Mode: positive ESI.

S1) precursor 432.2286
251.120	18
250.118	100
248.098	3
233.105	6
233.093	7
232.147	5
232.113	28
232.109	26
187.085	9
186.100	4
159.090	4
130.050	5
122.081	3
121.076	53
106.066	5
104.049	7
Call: No confident match or formula. tR 3.3 min.

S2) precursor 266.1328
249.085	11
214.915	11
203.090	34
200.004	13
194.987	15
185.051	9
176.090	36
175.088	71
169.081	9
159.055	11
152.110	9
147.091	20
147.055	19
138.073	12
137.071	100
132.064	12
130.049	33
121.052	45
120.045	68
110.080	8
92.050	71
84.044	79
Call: Low-mass fragments fit 132.064 C5H10NO3+. Tentative formulas, best first: C16H16N3O+ 0.13. tR 3.5 min.

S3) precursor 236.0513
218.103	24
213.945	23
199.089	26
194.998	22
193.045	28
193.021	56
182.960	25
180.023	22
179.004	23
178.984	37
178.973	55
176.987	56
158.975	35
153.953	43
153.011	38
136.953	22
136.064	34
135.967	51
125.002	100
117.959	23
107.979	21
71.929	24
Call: Neutral losses: HNCO to 193.045. tR 3.7 min.

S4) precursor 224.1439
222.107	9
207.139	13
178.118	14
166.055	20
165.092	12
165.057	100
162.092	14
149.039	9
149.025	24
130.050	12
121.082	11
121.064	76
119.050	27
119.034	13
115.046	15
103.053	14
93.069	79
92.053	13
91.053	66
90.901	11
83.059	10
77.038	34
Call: Tentative formulas, best first: C8H22N3O2S+ 0.11. tR 3.8 min.

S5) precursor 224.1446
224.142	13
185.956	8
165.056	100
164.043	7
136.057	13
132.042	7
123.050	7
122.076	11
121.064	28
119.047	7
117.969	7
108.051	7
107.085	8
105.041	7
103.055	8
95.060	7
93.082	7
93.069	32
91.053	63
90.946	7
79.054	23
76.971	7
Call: Tentative formulas, best first: C16H18N+ 0.88. The first would be C16H17N as [M+H]+. Under C16H18N+: main product ions: 107.085 C8H11+, 103.055 C8H7+, 93.069 C7H9+, 91.053 C7H7+, 79.054 C6H7+. tR 3.8 min.

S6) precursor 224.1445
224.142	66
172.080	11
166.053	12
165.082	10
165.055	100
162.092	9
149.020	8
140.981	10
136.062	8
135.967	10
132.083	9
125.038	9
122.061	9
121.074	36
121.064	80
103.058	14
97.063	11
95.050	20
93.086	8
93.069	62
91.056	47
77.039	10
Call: Tentative formulas, best first: C8H22N3O2S+ 0.15. tR 3.9 min.

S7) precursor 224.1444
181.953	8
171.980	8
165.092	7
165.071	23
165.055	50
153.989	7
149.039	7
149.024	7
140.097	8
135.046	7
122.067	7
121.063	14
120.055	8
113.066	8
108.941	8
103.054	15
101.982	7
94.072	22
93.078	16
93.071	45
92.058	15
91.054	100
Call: Neutral losses: C3H9N to 165.071. Low-mass fragments fit 93.071 C7H9+. tR 4.1 min.

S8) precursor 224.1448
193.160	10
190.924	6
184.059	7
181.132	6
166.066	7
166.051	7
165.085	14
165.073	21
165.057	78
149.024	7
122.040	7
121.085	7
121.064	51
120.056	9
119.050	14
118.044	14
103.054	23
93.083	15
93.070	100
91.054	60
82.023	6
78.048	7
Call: Tentative formulas, best first: C16H18N+ 0.85. The first would be C16H17N as [M+H]+. Under C16H18N+: fragment formulas: 166.066 C12H8N+, 103.054 C8H7+, 93.070 C7H9+, 91.054 C7H7+. tR 4.2 min.

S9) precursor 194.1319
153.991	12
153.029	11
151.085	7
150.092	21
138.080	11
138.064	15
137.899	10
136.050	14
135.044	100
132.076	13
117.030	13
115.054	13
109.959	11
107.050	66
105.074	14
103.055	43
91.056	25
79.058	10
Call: Tentative formulas, best first: C8H21NO2P+ 0.20; C10H16N3O+ 0.12. tR 4.3 min.

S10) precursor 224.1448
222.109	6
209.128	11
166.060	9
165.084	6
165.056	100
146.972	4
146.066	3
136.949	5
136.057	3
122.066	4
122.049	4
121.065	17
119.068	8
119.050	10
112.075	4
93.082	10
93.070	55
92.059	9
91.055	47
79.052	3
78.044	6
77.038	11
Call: Tentative formulas, best first: C16H18N+ 0.87. The first would be C16H17N as [M+H]+. Under C16H18N+: peaks explained: 93.070 C7H9+, 91.055 C7H7+, 77.038 C6H5+. tR 4.3 min.

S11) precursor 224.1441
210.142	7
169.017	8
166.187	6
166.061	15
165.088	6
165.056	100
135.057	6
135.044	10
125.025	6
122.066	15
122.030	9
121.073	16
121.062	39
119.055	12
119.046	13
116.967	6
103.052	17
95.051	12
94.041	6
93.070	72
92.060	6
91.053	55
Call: Tentative formulas, best first: C16H18N+ 0.62. The first would be C16H17N as [M+H]+. Under C16H18N+: main product ions: 93.070 C7H9+, 91.053 C7H7+. tR 4.4 min.

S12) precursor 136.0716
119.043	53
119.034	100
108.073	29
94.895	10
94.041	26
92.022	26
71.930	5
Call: Neutral losses: NH3 to 119.043. Tentative formulas, best first: C3H10N3O3+ 0.63. The first would be C3H9N3O3 as [M+H]+. tR 4.4 min.

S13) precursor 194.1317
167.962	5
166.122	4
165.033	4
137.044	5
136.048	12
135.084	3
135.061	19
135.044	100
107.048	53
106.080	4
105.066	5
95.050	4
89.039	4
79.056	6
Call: Low-mass fragments fit 79.056 C6H7+. Tentative formulas, best first: C8H21NO2P+ 0.27. tR 4.5 min.

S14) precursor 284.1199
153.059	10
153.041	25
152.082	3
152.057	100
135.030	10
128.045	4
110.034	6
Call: No confident match or formula. tR 4.6 min.

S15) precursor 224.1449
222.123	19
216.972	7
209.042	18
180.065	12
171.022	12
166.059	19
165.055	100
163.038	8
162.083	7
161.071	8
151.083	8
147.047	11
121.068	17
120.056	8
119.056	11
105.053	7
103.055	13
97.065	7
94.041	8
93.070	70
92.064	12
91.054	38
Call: No annotation. tR 5.1 min.

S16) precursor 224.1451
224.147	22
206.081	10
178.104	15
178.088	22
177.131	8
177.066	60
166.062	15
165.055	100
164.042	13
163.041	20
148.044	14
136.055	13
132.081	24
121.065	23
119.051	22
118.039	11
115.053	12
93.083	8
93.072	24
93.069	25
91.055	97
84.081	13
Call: Low-mass fragments fit 84.081 C5H10N+. tR 5.2 min.

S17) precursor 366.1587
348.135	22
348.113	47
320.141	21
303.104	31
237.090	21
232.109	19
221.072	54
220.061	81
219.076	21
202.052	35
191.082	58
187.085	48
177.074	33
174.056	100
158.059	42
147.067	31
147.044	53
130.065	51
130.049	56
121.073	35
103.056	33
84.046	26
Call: Low-mass fragments fit 84.046 C4H6NO+. tR 5.5 min.

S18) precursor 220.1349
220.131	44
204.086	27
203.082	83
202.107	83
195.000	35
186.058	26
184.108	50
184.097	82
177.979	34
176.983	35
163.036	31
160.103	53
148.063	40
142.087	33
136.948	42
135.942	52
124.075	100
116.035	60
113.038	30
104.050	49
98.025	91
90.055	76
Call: Best ion formula, uncertain: C13H18NO2+. This spectrum alone may not be enough to confirm it. Much of the strong signal is not assigned to this ion. tR 5.6 min.

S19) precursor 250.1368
233.111	9
233.092	10
232.127	7
232.107	36
193.083	13
187.085	12
147.057	5
145.076	5	C9H9N2+
142.064	7	C10H8N+
131.054	5
130.053	14
129.069	6	C10H9+
122.087	5
122.076	5
122.060	6
121.077	100	C7H9N2+
114.057	5
105.065	5
105.058	5
104.050	26	C7H6N+
91.053	13	C7H7+
84.042	7
Call: [M+H]+ of C16H15N3; best candidate, uncertain: epinastine, NC1=NCC2c3ccccc3Cc3ccccc3N12. This scan alone may not settle the call. Estimated probability 0.52. tR 5.7 min.
Structure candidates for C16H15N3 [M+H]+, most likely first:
  epinastine, NC1=NCC2c3ccccc3Cc3ccccc3N12 0.52
  2-(2-methylphenyl)-1h-indole-6-carboximidamide, Cc1ccccc1-c1cc2ccc(C(=N)N)cc2[nH]1 0.04
  not listed 0.44

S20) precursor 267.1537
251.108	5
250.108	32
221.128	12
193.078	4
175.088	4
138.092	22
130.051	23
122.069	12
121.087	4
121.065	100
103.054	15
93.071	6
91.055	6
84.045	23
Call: Low-mass fragments fit 93.071 C7H9+. Tentative formulas, best first: C17H19N2O+ 0.22. tR 5.8 min.

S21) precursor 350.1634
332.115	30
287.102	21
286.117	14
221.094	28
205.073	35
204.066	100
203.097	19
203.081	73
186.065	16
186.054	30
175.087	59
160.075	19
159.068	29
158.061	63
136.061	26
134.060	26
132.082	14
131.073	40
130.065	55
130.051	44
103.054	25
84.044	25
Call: Unassigned. tR 6.0 min.

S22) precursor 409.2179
206.100	5
205.098	56	C11H13N2O2+
189.074	14
188.071	100	C11H10NO2+
170.061	4	C11H8NO+
159.092	6	C10H11N2+
147.062	5
146.060	46	C9H8NO+
144.081	11	C10H10N+
132.081	3
118.065	8	C8H8N+
Call: Best ion formula, uncertain: C24H29N2O4+. Estimated probability 0.56. tR 6.2 min.
Structure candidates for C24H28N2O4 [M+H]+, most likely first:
  CC(C(=O)NC(Cc1c[nH]c2ccccc12)C(=O)O)c1ccc(C(O)C(C)C)cc1 (in silico) 0.10
  not listed 0.90
